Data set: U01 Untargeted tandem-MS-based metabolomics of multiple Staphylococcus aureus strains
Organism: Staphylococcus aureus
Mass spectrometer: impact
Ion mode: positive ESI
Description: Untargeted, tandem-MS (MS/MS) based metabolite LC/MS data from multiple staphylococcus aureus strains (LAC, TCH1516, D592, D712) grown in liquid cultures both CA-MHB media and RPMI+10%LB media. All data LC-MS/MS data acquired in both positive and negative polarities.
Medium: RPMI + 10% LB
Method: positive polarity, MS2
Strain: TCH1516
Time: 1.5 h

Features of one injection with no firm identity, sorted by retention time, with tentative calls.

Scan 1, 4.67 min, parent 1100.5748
217.1335;4 = C13H17N2O+
230.1138;10
245.1289;5
252.1334;2
263.1388;4 = C14H19N2O3+
337.2234;16
360.1917;5
365.2173;27
366.2212;6
399.2056;3
440.2489;5
507.2606;3
577.2972;4
581.3461;3
594.3242;84
595.3270;24
596.3267;4
604.3131;2
609.3391;10
610.3420;4
741.3954;3
838.4470;27
839.4484;12
840.4500;3
871.4709;16
872.4733;7
1083.5480;2
1100.5739;100 = C55H78N11O13+ precursor
The ion is C55H78N11O13+. Likely class: Carboxylic acids and derivatives. Confidence 0.98.

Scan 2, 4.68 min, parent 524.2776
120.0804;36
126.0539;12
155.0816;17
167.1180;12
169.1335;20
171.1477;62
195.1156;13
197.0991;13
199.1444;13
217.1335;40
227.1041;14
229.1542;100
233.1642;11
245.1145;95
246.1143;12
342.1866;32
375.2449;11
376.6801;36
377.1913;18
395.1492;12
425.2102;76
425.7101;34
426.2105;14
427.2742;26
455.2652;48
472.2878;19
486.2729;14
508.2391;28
Low-mass fragments fit 167.1180 C9H15N2O+, 120.0804 C8H10N+. Possible markers: 120.0804 (phenylalanine immonium).

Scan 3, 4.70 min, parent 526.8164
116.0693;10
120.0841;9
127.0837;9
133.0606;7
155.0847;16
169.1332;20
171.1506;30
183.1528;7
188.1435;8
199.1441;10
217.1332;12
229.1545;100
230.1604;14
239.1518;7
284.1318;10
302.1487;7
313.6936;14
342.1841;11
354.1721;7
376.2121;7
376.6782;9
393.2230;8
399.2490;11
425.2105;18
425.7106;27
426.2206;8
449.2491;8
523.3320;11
Low-mass fragments fit 155.0847 C12H11+, 116.0693 C5H10NO2+.
